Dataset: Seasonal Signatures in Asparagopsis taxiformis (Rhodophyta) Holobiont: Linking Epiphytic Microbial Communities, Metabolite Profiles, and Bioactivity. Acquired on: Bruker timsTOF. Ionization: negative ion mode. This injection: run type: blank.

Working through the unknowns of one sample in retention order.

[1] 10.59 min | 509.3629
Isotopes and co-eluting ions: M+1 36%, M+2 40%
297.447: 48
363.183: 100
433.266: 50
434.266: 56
Best ion formula, uncertain: C33H49O4-. This scan alone may not settle the call. Much of the strong signal is not assigned to this ion.

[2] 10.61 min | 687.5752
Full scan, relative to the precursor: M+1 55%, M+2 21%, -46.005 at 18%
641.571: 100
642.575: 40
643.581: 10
Reads as inorganic or metal-containing ion. Estimated probability 0.80.

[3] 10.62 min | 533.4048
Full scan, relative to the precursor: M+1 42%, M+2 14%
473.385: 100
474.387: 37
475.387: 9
Best ion formula, uncertain: C29H57O8-. This ion alone may not settle the call. Estimated probability 0.60.
Fragment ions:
- 473.385 C27H53O6- (loss of C2H4O2)

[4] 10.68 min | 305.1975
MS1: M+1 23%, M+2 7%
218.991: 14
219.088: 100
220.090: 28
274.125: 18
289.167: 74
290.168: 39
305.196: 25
Best ion formula, uncertain: C15H29O6-. This scan alone may not settle the call. Estimated probability 0.79.
Fragment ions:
- 219.088 C9H15O6- (loss of C6H14)
- 289.167 C14H25O6- (loss of CH4)
- 305.196 C15H29O6- precursor

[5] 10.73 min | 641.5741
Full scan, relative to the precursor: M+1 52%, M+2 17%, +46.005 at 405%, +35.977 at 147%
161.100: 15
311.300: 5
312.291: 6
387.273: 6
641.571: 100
Best ion formula, uncertain: C39H77O6-. This scan alone may not settle the call.

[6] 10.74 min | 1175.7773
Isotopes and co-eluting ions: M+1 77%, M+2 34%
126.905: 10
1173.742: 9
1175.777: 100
Best ion formula, uncertain: C66H112O15P-. This scan alone may not settle the call.

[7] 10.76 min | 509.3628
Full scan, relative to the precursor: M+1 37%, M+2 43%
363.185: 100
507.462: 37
The ion is C27H54ClO6-. This ion alone may not settle the call. Much of the strong signal is not assigned to this ion.

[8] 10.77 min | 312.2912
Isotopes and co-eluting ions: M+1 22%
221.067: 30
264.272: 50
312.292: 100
The ion is C19H38NO2-. This scan alone may not settle the call.

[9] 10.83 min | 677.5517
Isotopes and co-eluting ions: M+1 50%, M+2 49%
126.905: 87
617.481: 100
Reads as inorganic or metal-containing ion. This scan alone may not settle the call. Estimated probability 0.78.

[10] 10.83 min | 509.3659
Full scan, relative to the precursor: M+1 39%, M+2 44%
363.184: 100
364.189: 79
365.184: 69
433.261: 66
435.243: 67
Best ion formula, uncertain: C33H49O4-. This scan alone may not settle the call. Much of the strong signal is not assigned to this ion.

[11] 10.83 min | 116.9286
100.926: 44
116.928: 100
Reads as inorganic or metal-containing ion. This scan alone may not settle the call. Estimated probability 0.78.

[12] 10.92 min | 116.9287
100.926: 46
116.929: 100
Reads as inorganic or metal-containing ion. This scan alone may not settle the call. Estimated probability 0.78.

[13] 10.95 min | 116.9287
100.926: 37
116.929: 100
Reads as inorganic or metal-containing ion. This scan alone may not settle the call. Estimated probability 0.78.

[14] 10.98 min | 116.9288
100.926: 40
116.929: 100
Reads as inorganic or metal-containing ion. This scan alone may not settle the call. Estimated probability 0.78.

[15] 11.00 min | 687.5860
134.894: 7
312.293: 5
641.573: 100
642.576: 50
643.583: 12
Reads as inorganic or metal-containing ion. Estimated probability 0.80.

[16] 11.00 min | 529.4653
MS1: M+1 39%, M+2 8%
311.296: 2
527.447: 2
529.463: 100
C35H61O3-; most likely C35H62O3 as [M-H]-. No structure assigned. Estimated probability 1.00.
Structure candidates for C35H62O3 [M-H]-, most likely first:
- 2-[(3,5-ditert-butyl-4-hydroxyphenyl)methyl]icosanoic acid, CCCCCCCCCCCCCCCCCCC(Cc1cc(C(C)(C)C)c(O)c(C(C)(C)C)c1)C(=O)O, p=39%
- 4-(3,5-ditert-butyl-4-hydroxyphenyl)-2-methylicosanoic acid, CCCCCCCCCCCCCCCCC(CC(C)C(=O)O)c1cc(C(C)(C)C)c(O)c(C(C)(C)C)c1, p=5%
- 2-[(3,5-dibutyl-4-hydroxyphenyl)methyl]icosanoic acid, CCCCCCCCCCCCCCCCCCC(Cc1cc(CCCC)c(O)c(CCCC)c1)C(=O)O, p=4%
- CCCCCCCCCCCC(CCCCCC)C(Cc1cc(C(C)(C)C)c(O)c(C(C)(C)C)c1)C(=O)O, p=4%
- CCCCCCCCCCCCCCCC(CC)C(Cc1cc(C(C)(C)C)c(O)c(C(C)(C)C)c1)C(=O)O, p=4%
- none of these, p=44%
Fragment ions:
- 311.296 C20H39O2-
- 529.463 C35H61O3- precursor

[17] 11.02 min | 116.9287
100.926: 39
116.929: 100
Reads as inorganic or metal-containing ion. This scan alone may not settle the call. Estimated probability 0.78.

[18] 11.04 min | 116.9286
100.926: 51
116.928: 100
Reads as inorganic or metal-containing ion. This scan alone may not settle the call. Estimated probability 0.77.

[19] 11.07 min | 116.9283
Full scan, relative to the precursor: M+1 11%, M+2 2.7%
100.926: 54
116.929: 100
Reads as inorganic or metal-containing ion. This scan alone may not settle the call. Estimated probability 0.78.
